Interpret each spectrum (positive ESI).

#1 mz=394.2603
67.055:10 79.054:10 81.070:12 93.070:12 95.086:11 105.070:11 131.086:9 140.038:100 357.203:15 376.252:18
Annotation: The ion is C22H36NO5+. Some main peaks are unassigned, so the spectrum may be mixed. Retention 224 s.

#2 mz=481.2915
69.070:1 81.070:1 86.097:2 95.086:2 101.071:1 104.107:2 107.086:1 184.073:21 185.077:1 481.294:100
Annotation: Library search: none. Candidate ion formulas, none certain: C25H41N2O7+ (score 0.17, explains 96%). By mass alone: 104.107 C5H14NO+, 95.086 C7H11+, 86.097 C5H12N+. Retention 224 s.

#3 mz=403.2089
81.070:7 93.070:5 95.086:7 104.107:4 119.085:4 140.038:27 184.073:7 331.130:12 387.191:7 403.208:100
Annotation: Best ion formula, uncertain: C21H32NaO6+. Another ion of the same compound would help confirm this. Retention 228 s.
Peak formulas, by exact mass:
  403.208 C21H32NaO6+ (precursor)
  184.073 C9H12O4+•
  119.085 C9H11+
  95.086 C7H11+
  93.070 C7H9+
  81.070 C6H9+

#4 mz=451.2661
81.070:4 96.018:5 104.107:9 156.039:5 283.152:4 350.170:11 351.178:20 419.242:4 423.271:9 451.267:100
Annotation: Best ion formula, uncertain: C23H40NaO7+. Another ion of the same compound would help confirm this. Retention 231 s.
Peak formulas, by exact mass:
  451.267 C23H40NaO7+ (precursor)
  423.271 C22H40NaO6+ (CO lost)
  419.242 C22H36NaO6+ (CH4O lost)
  351.178 C17H28NaO6+
  350.170 C17H27NaO6+•
  283.152 C13H24NaO5+
  81.070 C6H9+

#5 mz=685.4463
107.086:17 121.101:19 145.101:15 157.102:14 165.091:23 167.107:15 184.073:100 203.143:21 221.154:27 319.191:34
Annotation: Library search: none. Formula: undetermined. By mass alone: 157.102 C12H13+, 145.101 C11H13+, 121.101 C9H13+, 107.086 C8H11+. Retention 240 s.

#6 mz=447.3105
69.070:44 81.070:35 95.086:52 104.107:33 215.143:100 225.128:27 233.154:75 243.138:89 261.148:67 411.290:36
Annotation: Best ion formula, uncertain: C27H43O5+. Retention 241 s.
Peak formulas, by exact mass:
  411.290 C27H39O3+ (2 H2O lost)
  261.148 C16H21O3+
  243.138 C16H19O2+
  233.154 C15H21O2+
  225.128 C16H17O+
  215.143 C15H19O+
  95.086 C7H11+
  81.070 C6H9+
  69.070 C5H9+

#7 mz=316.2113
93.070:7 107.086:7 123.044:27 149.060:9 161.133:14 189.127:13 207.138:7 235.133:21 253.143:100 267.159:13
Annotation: C16H30NO5+; most likely C16H26O5 as [M+NH4]+. No structure assigned. Retention 243 s.
Peak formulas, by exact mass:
  267.159 C15H23O4+ (CH7NO lost)
  253.143 C14H21O4+ (C2H9NO lost)
  235.133 C14H19O3+ (C2H11NO2 lost)
  207.138 C13H19O2+
  189.127 C13H17O+
  161.133 C12H17+
  149.060 C9H9O2+
  123.044 C7H7O2+
  107.086 C8H11+
  93.070 C7H9+

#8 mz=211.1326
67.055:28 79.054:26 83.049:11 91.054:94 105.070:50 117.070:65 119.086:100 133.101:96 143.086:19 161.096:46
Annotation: C12H19O3+; most likely C12H18O3 as [M+H]+. No structure assigned. Retention 253 s.
Peak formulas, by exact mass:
  161.096 C11H13O+ (CH6O2 lost)
  143.086 C11H11+ (CH8O3 lost)
  133.101 C10H13+ (C2H6O3 lost)
  119.086 C9H11+ (C3H8O3 lost)
  117.070 C9H9+ (C3H10O3 lost)
  105.070 C8H9+
  91.054 C7H7+
  83.049 C5H7O+
  79.054 C6H7+
  67.055 C5H7+

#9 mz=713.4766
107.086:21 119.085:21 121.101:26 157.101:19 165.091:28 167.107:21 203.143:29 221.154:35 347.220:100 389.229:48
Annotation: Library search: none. Formula: undetermined. By mass alone: 157.101 C12H13+, 121.101 C9H13+, 119.085 C9H11+, 107.086 C8H11+. Retention 254 s.

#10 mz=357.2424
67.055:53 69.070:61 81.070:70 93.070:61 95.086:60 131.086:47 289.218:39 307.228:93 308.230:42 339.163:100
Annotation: The ion is C23H33O3+. This scan alone may not settle the call. Retention 255 s.
Peak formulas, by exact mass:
  307.228 C19H31O3+ (C4H2 lost)
  131.086 C10H11+
  95.086 C7H11+
  93.070 C7H9+
  81.070 C6H9+
  69.070 C5H9+
  67.055 C5H7+

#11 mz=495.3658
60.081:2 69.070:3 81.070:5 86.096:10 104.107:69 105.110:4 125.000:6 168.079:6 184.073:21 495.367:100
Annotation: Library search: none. Formula: undetermined. By mass alone: 104.107 C5H14NO+, 86.096 C5H12N+, 81.070 C6H9+, 69.070 C5H9+. Retention 256 s.

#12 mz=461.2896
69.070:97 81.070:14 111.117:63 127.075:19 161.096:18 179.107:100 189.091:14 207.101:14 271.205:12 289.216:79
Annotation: Best ion formula, uncertain: C27H41O6+. Retention 264 s.
Peak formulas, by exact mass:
  289.216 C19H29O2+
  271.205 C19H27O+
  207.101 C12H15O3+
  189.091 C12H13O2+
  179.107 C11H15O2+
  161.096 C11H13O+
  127.075 C7H11O2+
  111.117 C8H15+
  81.070 C6H9+
  69.070 C5H9+

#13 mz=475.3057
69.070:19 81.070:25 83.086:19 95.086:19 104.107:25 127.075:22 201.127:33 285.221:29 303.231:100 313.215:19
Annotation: C28H43O6+; most likely C28H42O6 as [M+H]+. No structure assigned. Retention 265 s.
Peak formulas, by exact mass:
  313.215 C21H29O2+
  303.231 C20H31O2+
  285.221 C20H29O+
  201.127 C14H17O+
  127.075 C7H11O2+
  95.086 C7H11+
  83.086 C6H11+
  81.070 C6H9+
  69.070 C5H9+

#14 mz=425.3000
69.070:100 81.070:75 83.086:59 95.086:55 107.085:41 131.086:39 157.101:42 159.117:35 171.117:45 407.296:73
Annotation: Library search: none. Formula: undetermined. By mass alone: 171.117 C13H15+, 159.117 C12H15+, 157.101 C12H13+, 131.086 C10H11+, 107.085 C8H11+, 95.086 C7H11+, 83.086 C6H11+, 81.070 C6H9+, 69.070 C5H9+. Retention 265 s.

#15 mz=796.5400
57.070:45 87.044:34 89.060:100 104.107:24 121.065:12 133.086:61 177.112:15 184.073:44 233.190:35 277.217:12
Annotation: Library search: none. Formula: undetermined. By mass alone: 104.107 C5H14NO+, 89.060 C4H9O2+, 87.044 C4H7O2+, 57.070 C4H9+. Retention 266 s.

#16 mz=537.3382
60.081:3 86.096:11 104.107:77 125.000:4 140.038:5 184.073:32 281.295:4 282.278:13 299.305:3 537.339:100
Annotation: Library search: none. Formula: undetermined. By mass alone: 104.107 C5H14NO+, 86.096 C5H12N+. Retention 269 s.

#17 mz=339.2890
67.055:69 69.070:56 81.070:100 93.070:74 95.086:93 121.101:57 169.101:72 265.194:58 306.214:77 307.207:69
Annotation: Best ion formula, uncertain: C21H39O3+. Retention 280 s.
Peak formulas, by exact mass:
  121.101 C9H13+
  95.086 C7H11+
  93.070 C7H9+
  81.070 C6H9+
  69.070 C5H9+
  67.055 C5H7+

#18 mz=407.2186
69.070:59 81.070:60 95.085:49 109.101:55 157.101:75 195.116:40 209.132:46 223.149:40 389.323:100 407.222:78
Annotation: Best ion formula, uncertain: C24H32NaO4+. Another ion of the same compound would help confirm this. Retention 289 s.
Peak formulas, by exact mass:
  407.222 C24H32NaO4+ (precursor)
  223.149 C17H19+
  209.132 C16H17+
  195.116 C15H15+
  157.101 C12H13+
  109.101 C8H13+
  95.085 C7H11+
  81.070 C6H9+
  69.070 C5H9+

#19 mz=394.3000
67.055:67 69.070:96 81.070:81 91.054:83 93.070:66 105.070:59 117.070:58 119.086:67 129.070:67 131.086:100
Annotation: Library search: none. Formula: undetermined. By mass alone: 131.086 C10H11+, 129.070 C10H9+, 119.086 C9H11+, 117.070 C9H9+, 105.070 C8H9+, 93.070 C7H9+, 91.054 C7H7+, 81.070 C6H9+, 69.070 C5H9+, 67.055 C5H7+. Retention 290 s.

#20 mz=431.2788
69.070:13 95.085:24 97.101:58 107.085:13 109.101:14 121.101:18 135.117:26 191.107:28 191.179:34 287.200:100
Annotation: Best ion formula, uncertain: C26H39O5+. Retention 294 s.
Peak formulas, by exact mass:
  287.200 C19H27O2+
  191.179 C14H23+
  191.107 C12H15O2+
  135.117 C10H15+
  121.101 C9H13+
  109.101 C8H13+
  107.085 C8H11+
  97.101 C7H13+
  95.085 C7H11+
  69.070 C5H9+

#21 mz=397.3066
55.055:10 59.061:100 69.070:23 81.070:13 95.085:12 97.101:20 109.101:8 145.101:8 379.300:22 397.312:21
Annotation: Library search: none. Candidate ion formulas, none certain: C22H41N2O4+ (score 0.69, explains 87%). The first would be C22H40N2O4 as [M+H]+. Under C22H41N2O4+: peaks explained: 145.101 C11H13+, 109.101 C8H13+, 97.101 C7H13+, 95.085 C7H11+, 81.070 C6H9+, 69.070 C5H9+, 59.061 C2H7N2+, 55.055 C4H7+. Retention 295 s.

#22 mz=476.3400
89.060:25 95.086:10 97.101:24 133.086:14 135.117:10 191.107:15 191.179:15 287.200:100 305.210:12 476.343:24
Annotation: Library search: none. Formula: undetermined. By mass alone: 135.117 C10H15+, 97.101 C7H13+, 95.086 C7H11+, 89.060 C4H9O2+. Retention 295 s.

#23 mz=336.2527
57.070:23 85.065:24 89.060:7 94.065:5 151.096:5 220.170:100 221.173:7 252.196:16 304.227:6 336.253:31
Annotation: Best ion formula, uncertain: C20H34NO3+. Retention 299 s.
Peak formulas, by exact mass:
  336.253 C20H34NO3+ (precursor)
  304.227 C19H30NO2+ (CH4O lost)
  252.196 C15H26NO2+ (C5H8O lost)
  220.170 C14H22NO+
  94.065 C6H8N+
  85.065 C5H9O+
  57.070 C4H9+

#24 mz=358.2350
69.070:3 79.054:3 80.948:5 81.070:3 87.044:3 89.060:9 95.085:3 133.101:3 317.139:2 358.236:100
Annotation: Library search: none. Formula: undetermined. By mass alone: 133.101 C10H13+, 95.085 C7H11+, 89.060 C4H9O2+, 87.044 C4H7O2+, 81.070 C6H9+, 79.054 C6H7+, 69.070 C5H9+. Retention 299 s.

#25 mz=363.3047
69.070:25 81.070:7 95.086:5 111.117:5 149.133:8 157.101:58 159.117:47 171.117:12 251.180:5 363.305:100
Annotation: Best ion formula, uncertain: C27H39+. Retention 301 s.
Peak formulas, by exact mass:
  363.305 C27H39+ (precursor)
  251.180 C19H23+
  171.117 C13H15+
  159.117 C12H15+
  157.101 C12H13+
  149.133 C11H17+
  111.117 C8H15+
  95.086 C7H11+
  81.070 C6H9+
  69.070 C5H9+

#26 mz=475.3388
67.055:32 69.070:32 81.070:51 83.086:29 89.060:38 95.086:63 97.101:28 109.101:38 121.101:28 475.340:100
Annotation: Best ion formula, uncertain: C29H47O5+. This scan alone may not settle the call. Retention 306 s.
Peak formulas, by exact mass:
  475.340 C29H47O5+ (precursor)
  121.101 C9H13+
  109.101 C8H13+
  97.101 C7H13+
  95.086 C7H11+
  83.086 C6H11+
  81.070 C6H9+
  69.070 C5H9+
  67.055 C5H7+

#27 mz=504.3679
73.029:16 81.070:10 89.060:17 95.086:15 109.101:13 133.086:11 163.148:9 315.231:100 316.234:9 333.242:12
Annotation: Best ion formula, uncertain: C30H50NO5+. Retention 309 s.
Peak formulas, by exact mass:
  333.242 C21H33O3+
  315.231 C21H31O2+
  163.148 C12H19+
  109.101 C8H13+
  95.086 C7H11+
  81.070 C6H9+
  73.029 C3H5O2+

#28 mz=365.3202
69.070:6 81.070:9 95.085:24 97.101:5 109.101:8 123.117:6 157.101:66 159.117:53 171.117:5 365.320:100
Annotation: Best ion formula, uncertain: C27H41+. Retention 314 s.
Peak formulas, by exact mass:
  365.320 C27H41+ (precursor)
  171.117 C13H15+
  159.117 C12H15+
  157.101 C12H13+
  123.117 C9H15+
  109.101 C8H13+
  97.101 C7H13+
  95.085 C7H11+
  81.070 C6H9+
  69.070 C5H9+

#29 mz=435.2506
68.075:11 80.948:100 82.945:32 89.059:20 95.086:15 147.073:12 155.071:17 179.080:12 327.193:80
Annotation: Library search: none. Formula: undetermined. By mass alone: 155.071 C8H11O3+, 95.086 C7H11+, 89.059 C4H9O2+. Retention 318 s.

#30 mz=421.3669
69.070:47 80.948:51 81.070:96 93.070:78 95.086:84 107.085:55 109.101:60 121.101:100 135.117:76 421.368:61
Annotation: Best ion formula, uncertain: C27H49O3+. Retention 320 s.
Peak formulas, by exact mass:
  421.368 C27H49O3+ (precursor)
  135.117 C10H15+
  121.101 C9H13+
  109.101 C8H13+
  107.085 C8H11+
  95.086 C7H11+
  93.070 C7H9+
  81.070 C6H9+
  69.070 C5H9+

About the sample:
Source given for the study: environmental samples
Acquired on: Q Exactive
Preparation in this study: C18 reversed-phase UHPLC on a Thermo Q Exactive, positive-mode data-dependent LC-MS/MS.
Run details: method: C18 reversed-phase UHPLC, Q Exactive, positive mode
Study: EMP 500 Metabolomics
